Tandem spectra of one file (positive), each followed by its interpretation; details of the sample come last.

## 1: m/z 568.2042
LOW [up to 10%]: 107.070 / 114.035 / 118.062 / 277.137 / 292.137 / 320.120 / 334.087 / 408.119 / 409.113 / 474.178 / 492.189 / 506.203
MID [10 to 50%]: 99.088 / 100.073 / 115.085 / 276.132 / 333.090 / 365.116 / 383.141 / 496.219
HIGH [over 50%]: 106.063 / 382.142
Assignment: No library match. No confident formula. Small ions: 115.085 C5H11N2O+, 107.070 C4H11O3+. Observed at 6.5 min.

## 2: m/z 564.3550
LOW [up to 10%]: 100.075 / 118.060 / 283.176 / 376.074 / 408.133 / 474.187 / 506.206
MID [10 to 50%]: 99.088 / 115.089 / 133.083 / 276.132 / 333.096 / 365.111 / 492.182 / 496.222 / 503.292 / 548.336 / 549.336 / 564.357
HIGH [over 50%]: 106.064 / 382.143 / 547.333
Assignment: Best ion formula, uncertain: C24H54NO13+. A better scan would help confirm this. Observed at 6.5 min.

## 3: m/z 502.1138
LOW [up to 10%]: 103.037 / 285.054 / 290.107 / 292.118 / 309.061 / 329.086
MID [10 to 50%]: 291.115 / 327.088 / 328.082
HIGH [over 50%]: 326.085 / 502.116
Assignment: [M+H]+ of C24H21ClFN3O6; best candidate, uncertain: Cc1n2c(c[n+]1C1OC(C(=O)[O-])C(O)C(O)C1O)CN=C(c1ccccc1F)c1cc(Cl)ccc1-2. Likely class: Benzodiazepines. Observed at 6.6 min.
Structure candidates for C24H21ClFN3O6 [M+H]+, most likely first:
  Cc1n2c(c[n+]1C1OC(C(=O)[O-])C(O)C(O)C1O)CN=C(c1ccccc1F)c1cc(Cl)ccc1-2: 68%
  not listed: 32%
Assigned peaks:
  326.085 C18H14ClFN3+
  502.116 precursor

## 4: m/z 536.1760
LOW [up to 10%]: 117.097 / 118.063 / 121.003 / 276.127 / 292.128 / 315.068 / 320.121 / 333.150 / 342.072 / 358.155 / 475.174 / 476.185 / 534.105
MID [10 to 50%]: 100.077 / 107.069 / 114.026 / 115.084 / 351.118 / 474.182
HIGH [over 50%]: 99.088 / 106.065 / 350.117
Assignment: [M+H]+ of C23H29N5O8S; a weak lead is CCN(CCNC(=O)NC(C(=O)NC1C(=O)N2C1SC(C)(C)C2C(=O)O)c1ccccc1)C(=O)C(=O)O or something close to it. Observed at 6.6 min.
Structure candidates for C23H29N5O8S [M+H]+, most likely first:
  CCN(CCNC(=O)NC(C(=O)NC1C(=O)N2C1SC(C)(C)C2C(=O)O)c1ccccc1)C(=O)C(=O)O: 50%
  CCN1CCN(C(=O)NC(C(=O)NC(C(=O)O)C2NC(C(=O)O)C(C)(C)S2)c2ccccc2)C(=O)C1=O: 19%
  not listed: 31%
Assigned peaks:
  106.065 C7H8N+
  292.128 C14H18N3O4+
  315.068 C17H15O4S+

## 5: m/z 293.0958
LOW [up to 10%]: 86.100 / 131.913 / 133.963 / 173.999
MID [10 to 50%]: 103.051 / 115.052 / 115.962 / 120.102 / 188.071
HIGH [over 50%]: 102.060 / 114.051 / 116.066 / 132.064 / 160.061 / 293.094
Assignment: [M+H]+ of C10H16N2O8; best candidate, uncertain: EDTA, O=C(O)CN(CCN(CC(=O)O)CC(=O)O)CC(=O)O. Observed at 6.7 min.

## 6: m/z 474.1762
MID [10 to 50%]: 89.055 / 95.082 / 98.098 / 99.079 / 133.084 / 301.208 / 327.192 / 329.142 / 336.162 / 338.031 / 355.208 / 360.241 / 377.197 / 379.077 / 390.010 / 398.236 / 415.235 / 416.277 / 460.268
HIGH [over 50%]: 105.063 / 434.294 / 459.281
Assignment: Best ion formula, uncertain: C22H28N5O5S+. This ion alone may not settle the call. Much of the strong signal is not assigned to this ion. Observed at 6.7 min.

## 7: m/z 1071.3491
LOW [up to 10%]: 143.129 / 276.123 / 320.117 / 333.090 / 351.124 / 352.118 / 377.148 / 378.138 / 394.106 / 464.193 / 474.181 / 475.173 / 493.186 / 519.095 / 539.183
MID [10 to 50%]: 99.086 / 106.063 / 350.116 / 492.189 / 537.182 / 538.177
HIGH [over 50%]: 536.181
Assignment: Best ion formula, uncertain: C46H59N10O16S2+. Much of the strong signal is not assigned to this ion. Observed at 6.8 min.

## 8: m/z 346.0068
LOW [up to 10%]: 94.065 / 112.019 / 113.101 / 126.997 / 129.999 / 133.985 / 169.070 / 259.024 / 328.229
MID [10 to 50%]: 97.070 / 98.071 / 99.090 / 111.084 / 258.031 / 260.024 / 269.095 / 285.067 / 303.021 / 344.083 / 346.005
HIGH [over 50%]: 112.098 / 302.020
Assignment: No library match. No confident formula. Mass differences fit CO2 to 302.020. Small ions: 94.065 C6H8N+. Observed at 7.0 min.

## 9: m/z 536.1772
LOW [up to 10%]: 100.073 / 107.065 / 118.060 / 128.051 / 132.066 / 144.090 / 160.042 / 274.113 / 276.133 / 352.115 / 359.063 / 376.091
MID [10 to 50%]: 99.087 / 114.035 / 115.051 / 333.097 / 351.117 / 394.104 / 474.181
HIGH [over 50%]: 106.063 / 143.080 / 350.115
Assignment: Best ion formula, uncertain: C23H30N5O8S+. Observed at 7.1 min.
Structure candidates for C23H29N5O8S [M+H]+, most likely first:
  CCN1CCN(C(=O)NC(C(=O)NC(C(=O)O)C2NC(C(=O)O)C(C)(C)S2)c2ccccc2)C(=O)C1=O: 35%
  CCN(CCNC(=O)NC(C(=O)NC1C(=O)N2C1SC(C)(C)C2C(=O)O)c1ccccc1)C(=O)C(=O)O: 15%
  not listed: 50%
Assigned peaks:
  118.060 C3H8N3O2+
  128.051 C6H10NS+
  132.066 C5H10NO3+
  143.080 C6H11N2O2+
  160.042 C6H10NO2S+
  276.133 C14H18N3O3+
  350.115 C16H20N3O4S+
  474.181 C22H28N5O5S+

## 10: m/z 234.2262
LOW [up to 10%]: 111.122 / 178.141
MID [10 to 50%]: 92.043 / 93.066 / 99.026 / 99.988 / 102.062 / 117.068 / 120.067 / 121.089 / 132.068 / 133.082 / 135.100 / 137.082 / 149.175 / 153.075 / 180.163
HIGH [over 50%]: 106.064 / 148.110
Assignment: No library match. No confident formula. Observed at 7.5 min.

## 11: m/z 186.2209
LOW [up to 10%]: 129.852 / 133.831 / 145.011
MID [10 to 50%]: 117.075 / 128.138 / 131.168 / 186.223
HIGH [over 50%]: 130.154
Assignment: Ion formula C12H28N+; adduct and structure open. A better scan would help confirm this. Much of the strong signal is not assigned to this ion. Observed at 7.5 min.

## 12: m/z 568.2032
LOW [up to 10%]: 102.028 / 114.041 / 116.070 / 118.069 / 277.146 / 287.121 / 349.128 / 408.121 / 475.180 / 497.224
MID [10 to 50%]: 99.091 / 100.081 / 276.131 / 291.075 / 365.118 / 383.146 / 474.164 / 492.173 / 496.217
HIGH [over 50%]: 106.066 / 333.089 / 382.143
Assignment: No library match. No confident formula. Small ions: 116.070 C5H10NO2+, 106.066 C7H8N+, 99.091 C5H11N2+. Observed at 7.6 min.

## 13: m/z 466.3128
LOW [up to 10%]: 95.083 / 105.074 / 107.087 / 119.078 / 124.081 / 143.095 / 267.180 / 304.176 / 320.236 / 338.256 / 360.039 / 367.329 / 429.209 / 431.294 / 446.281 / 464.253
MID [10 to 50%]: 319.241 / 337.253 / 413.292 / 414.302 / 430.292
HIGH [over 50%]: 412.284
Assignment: [M+H]+ of C26H43NO6; best candidate, uncertain: glycocholic acid, CC(CCC(=O)NCC(=O)O)C1CCC2C3C(O)CC4CC(O)CCC4(C)C3CC(O)C12C. Likely class: Steroids and steroid derivatives. Observed at 7.8 min.
Structure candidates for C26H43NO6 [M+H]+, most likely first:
  glycocholic acid, CC(CCC(=O)NCC(=O)O)C1CCC2C3C(O)CC4CC(O)CCC4(C)C3CC(O)C12C: 55%
  CC(CCC(=O)NCC(=O)O)C1CCC2C3(O)CCC4CC(O)CCC4(C)C3CC(O)C12C: 12%
  not listed: 33%
Assigned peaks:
  319.241 C24H31+
  320.236 C23H30N+
  337.253 C24H33O+
  412.284 C26H38NO3+
  413.292 C26H39NO3+•
  430.292 C26H40NO4+

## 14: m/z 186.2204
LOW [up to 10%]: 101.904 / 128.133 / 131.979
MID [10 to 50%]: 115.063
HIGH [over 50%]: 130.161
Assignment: Ion formula C12H28N+; adduct and structure open. Much of the strong signal is not assigned to this ion. Observed at 7.9 min.

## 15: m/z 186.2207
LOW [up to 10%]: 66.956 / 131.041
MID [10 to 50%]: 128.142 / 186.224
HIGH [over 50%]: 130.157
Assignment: Ion formula C12H28N+; adduct and structure open. A better scan would help confirm this. Much of the strong signal is not assigned to this ion. Observed at 7.9 min.

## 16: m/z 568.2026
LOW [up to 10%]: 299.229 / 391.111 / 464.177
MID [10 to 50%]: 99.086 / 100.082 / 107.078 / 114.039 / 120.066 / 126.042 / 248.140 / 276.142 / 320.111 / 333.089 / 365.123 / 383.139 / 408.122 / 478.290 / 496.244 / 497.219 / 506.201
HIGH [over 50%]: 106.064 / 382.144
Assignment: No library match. No confident formula. Mass differences fit C8H13NO5 to 365.123. Small ions: 120.066 C4H10NO3+, 106.064 C7H8N+. Observed at 8.1 min.

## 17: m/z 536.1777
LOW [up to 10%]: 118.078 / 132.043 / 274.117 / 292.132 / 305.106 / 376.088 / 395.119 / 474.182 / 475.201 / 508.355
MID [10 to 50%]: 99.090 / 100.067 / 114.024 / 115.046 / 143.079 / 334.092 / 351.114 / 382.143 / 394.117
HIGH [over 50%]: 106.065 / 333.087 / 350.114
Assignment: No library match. No confident formula. Small ions: 106.065 C7H8N+, 99.090 C5H11N2+. Observed at 8.3 min.

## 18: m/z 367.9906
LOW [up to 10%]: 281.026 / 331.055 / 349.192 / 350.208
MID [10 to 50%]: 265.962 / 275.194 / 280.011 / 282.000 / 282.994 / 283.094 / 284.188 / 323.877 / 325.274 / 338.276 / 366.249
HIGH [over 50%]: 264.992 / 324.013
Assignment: Best ion formula, uncertain: C12H16ClNO4PS2+. Observed at 8.3 min.

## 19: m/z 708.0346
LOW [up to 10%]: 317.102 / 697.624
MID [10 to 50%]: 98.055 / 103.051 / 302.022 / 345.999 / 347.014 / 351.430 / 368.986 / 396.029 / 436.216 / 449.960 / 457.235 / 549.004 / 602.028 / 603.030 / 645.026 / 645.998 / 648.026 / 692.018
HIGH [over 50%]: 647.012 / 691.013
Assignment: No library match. No confident formula. Mass differences fit NH3 to 691.013. Observed at 8.7 min.

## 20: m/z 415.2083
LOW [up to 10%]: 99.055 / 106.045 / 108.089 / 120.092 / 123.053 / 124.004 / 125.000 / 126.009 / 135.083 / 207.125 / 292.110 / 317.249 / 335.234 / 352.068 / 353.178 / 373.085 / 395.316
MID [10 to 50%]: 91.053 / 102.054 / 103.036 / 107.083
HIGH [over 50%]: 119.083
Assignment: Likely formula C24H30O6 ([M+H]+, ion C24H31O6+). Much of the strong signal is not assigned to this ion. Observed at 8.8 min.

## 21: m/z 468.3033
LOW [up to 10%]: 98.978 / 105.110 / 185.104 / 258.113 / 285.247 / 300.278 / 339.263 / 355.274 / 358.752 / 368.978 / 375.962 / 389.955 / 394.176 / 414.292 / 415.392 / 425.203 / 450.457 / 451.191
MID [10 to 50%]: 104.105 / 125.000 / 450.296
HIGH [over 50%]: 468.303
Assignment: Ion formula C22H47NO7P+; adduct and structure open. Likely class: Glycerophospholipids. A better scan would help confirm this. Observed at 9.0 min.
Assigned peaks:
  104.105 C5H14NO+
  125.000 C2H6O4P+
  450.296 C22H45NO6P+
  468.303 precursor

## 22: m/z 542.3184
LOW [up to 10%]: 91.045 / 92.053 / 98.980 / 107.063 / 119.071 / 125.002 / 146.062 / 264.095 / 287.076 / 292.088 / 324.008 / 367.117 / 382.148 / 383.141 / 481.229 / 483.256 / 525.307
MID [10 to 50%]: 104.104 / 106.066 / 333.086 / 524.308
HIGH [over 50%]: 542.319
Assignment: Best ion formula, uncertain: C26H50NNaO7P+. Observed at 9.1 min.

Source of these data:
Organism or sample type: Homo sapiens
Instrument: micrOTOF-Q II
Study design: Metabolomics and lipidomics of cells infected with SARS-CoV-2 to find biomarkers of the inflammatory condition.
Method: HPLC-MS, micrOTOF-Q II
Study: Study on the metabolomics and lipidomics approach of cells infected by SARS-CoV-2 virus (Brazil)
Repository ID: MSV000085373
